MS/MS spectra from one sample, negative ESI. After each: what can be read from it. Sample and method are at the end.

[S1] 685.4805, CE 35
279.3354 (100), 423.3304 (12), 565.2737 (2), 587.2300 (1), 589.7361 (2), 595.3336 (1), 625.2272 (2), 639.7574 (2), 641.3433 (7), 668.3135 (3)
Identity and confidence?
Tentative composition C38H70O8P-. This scan alone may not settle the call. Some main peaks are unassigned, so the spectrum may be mixed. Retention time: 5753 s.

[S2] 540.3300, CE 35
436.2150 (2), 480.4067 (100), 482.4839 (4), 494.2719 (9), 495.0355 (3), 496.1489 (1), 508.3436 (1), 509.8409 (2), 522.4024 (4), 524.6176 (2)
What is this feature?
Tentative composition C25H51NO9P-. Some main peaks are unassigned, so the spectrum may be mixed. Retention time: 5753 s.

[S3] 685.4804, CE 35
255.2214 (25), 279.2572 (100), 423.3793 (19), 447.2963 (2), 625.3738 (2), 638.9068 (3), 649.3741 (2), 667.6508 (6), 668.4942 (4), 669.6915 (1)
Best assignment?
Tentative composition C38H70O8P-. This scan alone may not settle the call. Some main peaks are unassigned, so the spectrum may be mixed. Retention time: 5755 s.

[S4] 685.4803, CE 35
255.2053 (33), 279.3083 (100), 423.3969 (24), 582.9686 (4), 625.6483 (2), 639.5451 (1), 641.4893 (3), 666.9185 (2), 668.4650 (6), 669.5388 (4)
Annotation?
Tentative composition C38H70O8P-. This scan alone may not settle the call. Retention time: 5758 s.

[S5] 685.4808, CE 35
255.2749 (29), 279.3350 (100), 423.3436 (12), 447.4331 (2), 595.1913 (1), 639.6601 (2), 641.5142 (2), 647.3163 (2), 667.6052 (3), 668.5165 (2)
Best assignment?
Tentative composition C38H70O8P-. This scan alone may not settle the call. Some main peaks are unassigned, so the spectrum may be mixed. Retention time: 5760 s.

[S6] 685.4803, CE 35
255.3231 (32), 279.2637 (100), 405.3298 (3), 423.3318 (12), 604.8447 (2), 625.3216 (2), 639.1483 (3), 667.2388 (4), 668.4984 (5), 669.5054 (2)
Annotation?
Tentative composition C38H70O8P-. This scan alone may not settle the call. Some main peaks are unassigned, so the spectrum may be mixed. Retention time: 5766 s.

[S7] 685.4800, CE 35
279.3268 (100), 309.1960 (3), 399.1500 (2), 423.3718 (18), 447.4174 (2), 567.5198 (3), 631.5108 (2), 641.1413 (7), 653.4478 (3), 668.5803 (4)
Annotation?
Tentative composition C38H70O8P-. This scan alone may not settle the call. Some main peaks are unassigned, so the spectrum may be mixed. Retention time: 5768 s.

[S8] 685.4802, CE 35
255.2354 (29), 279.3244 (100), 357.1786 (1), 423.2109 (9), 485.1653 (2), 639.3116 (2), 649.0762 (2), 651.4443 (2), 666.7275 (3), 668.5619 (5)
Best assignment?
Tentative composition C38H70O8P-. This scan alone may not settle the call. Some main peaks are unassigned, so the spectrum may be mixed. Retention time: 5771 s.

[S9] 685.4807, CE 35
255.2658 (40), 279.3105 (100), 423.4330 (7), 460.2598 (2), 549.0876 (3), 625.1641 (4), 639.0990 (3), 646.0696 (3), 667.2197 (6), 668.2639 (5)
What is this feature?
Tentative composition C38H70O8P-. This scan alone may not settle the call. Some main peaks are unassigned, so the spectrum may be mixed. Retention time: 5774 s.

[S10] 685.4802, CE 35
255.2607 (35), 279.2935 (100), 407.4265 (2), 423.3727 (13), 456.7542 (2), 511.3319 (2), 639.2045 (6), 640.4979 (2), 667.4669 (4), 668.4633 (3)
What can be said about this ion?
Tentative composition C38H70O8P-. This scan alone may not settle the call. Some main peaks are unassigned, so the spectrum may be mixed. Retention time: 5776 s.

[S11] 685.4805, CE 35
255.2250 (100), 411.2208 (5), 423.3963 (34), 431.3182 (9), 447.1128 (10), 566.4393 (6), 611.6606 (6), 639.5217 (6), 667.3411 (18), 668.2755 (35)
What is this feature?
Tentative composition C38H70O8P-. Retention time: 5779 s.
Fragment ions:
431.3182 = C27H43O4-

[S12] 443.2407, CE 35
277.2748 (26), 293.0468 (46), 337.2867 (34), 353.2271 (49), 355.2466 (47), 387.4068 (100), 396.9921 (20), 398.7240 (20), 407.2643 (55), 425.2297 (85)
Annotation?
Precursor loses H2O to 425.2297, HCl to 407.2643. Retention time: 5779 s.

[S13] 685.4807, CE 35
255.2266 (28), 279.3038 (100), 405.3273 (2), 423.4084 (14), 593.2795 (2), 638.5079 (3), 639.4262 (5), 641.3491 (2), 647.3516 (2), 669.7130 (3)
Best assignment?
Tentative composition C38H70O8P-. This scan alone may not settle the call. Retention time: 5781 s.

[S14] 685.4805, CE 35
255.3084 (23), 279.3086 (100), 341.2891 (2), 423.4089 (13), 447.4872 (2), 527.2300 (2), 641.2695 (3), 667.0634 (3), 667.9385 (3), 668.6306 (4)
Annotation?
Tentative composition C38H70O8P-. This scan alone may not settle the call. Some main peaks are unassigned, so the spectrum may be mixed. Retention time: 5784 s.

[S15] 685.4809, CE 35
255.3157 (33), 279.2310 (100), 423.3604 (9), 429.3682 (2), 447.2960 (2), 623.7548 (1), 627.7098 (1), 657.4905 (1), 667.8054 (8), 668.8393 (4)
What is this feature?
Tentative composition C38H70O8P-. Retention time: 5787 s.

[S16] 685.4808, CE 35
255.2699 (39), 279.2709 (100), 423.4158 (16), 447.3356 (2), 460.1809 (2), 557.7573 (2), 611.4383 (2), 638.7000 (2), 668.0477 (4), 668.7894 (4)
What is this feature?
Tentative composition C38H70O8P-. This scan alone may not settle the call. Retention time: 5789 s.

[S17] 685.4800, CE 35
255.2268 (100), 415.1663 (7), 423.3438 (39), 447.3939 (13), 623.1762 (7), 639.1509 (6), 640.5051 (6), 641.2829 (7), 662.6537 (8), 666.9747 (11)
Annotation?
Tentative composition C38H70O8P-. This scan alone may not settle the call. Retention time: 5792 s.

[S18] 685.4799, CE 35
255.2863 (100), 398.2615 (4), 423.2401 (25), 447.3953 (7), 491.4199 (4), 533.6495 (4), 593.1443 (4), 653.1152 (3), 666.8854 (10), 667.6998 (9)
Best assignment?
Tentative composition C38H70O8P-. This scan alone may not settle the call. Some main peaks are unassigned, so the spectrum may be mixed. Retention time: 5795 s.

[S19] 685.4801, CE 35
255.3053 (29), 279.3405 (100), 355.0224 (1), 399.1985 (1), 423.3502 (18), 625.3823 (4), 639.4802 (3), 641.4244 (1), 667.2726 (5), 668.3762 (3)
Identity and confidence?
Tentative composition C38H70O8P-. This scan alone may not settle the call. Some main peaks are unassigned, so the spectrum may be mixed. Retention time: 5797 s.

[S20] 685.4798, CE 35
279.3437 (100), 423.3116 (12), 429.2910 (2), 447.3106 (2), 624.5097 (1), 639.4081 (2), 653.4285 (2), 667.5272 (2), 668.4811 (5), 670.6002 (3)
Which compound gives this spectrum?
The ion is C38H70O8P-. This scan alone may not settle the call. Some main peaks are unassigned, so the spectrum may be mixed. Retention time: 5803 s.

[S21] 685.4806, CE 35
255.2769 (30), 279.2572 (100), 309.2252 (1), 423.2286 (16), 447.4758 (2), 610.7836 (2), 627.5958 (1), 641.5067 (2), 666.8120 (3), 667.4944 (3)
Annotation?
The ion is C38H70O8P-. This scan alone may not settle the call. Some main peaks are unassigned, so the spectrum may be mixed. Retention time: 5805 s.

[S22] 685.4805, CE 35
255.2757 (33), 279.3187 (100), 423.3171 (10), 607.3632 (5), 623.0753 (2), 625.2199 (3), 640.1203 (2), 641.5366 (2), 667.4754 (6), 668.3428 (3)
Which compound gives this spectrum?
The ion is C38H70O8P-. This scan alone may not settle the call. Some main peaks are unassigned, so the spectrum may be mixed. Retention time: 5807 s.

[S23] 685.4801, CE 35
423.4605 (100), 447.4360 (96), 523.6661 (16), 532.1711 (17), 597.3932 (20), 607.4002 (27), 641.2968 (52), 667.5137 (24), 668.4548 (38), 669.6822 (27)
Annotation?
The ion is C38H70O8P-. This scan alone may not settle the call. Retention time: 5810 s.

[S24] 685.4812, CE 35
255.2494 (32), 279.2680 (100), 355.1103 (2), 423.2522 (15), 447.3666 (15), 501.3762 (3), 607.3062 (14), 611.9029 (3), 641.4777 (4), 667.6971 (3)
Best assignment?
The ion is C38H70O8P-. This scan alone may not settle the call. Retention time: 5816 s.

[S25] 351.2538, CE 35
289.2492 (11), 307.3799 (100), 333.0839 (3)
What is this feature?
Tentative composition C21H35O4-. Some main peaks are unassigned, so the spectrum may be mixed. Retention time: 5841 s.

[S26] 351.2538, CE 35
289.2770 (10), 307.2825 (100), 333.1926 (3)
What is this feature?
The ion is C21H35O4-. This scan alone may not settle the call. Some main peaks are unassigned, so the spectrum may be mixed. Retention time: 5848 s.

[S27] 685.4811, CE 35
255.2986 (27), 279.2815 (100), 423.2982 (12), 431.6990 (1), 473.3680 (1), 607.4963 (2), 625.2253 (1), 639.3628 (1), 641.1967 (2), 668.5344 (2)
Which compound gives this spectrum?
Tentative formulas, best first: C40H65N2O7- 0.09. Retention time: 5851 s.

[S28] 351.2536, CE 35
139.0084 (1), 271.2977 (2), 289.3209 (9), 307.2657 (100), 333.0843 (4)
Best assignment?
C21H35O4-; most likely C21H36O4 as [M-H]-. No structure assigned. Retention time: 5851 s.
Fragment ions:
307.2657 = C20H35O2- (CO2 lost)
Possible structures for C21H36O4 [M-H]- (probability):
2-(hexadec-7-enyl)-3-itaconic acid, C=C(C(=O)O)C(CCCCCCC=CCCCCCCCC)C(=O)O 0.26
2-[(Z)-hexadec-7-enyl]-3-methylbut-2-enedioic acid, CCCCCCCCC=CCCCCCCC(C(=O)O)=C(C)C(=O)O 0.11
2-hexadec-4-enyl-3-methylidenebutanedioic acid, C=C(C(=O)O)C(CCCC=CCCCCCCCCCCC)C(=O)O 0.06
other 0.57

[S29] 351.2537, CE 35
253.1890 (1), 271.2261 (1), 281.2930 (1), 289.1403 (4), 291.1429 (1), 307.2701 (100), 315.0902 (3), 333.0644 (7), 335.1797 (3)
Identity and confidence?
Tentative composition C21H35O4-. Some main peaks are unassigned, so the spectrum may be mixed. Retention time: 5854 s.

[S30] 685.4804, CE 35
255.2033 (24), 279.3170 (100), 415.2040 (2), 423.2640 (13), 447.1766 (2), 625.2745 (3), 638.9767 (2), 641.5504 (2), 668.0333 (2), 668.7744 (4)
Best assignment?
The ion is C38H70O8P-. This scan alone may not settle the call. Some main peaks are unassigned, so the spectrum may be mixed. Retention time: 5856 s.

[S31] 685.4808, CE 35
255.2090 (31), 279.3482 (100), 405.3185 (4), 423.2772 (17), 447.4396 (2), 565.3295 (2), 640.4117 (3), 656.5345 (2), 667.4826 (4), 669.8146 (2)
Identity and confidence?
The ion is C38H70O8P-. This scan alone may not settle the call. Some main peaks are unassigned, so the spectrum may be mixed. Retention time: 5859 s.

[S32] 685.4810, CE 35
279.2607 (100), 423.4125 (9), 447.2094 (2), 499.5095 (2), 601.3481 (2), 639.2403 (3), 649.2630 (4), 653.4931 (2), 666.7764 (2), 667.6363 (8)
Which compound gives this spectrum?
The ion is C38H70O8P-. This scan alone may not settle the call. Some main peaks are unassigned, so the spectrum may be mixed. Retention time: 5862 s.

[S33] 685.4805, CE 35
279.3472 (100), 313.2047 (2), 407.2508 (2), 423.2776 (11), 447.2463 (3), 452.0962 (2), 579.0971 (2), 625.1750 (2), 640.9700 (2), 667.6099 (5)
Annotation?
The ion is C38H70O8P-. This scan alone may not settle the call. Some main peaks are unassigned, so the spectrum may be mixed. Retention time: 5864 s.

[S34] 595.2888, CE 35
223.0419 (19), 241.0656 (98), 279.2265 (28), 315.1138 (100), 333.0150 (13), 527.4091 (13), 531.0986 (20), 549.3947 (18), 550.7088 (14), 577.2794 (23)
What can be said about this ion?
Precursor loses H2O to 577.2794. Retention time: 5865 s.

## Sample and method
Listed for the study as a whole: Petroselinum crispum, blank sample
Acquired on: LTQ-FT (Thermo Fisher Scientific)
Run details: cultivar: Paramount; organism: Petroselinum crispum; tissue: root
Title: LC-MS analysis of parsley
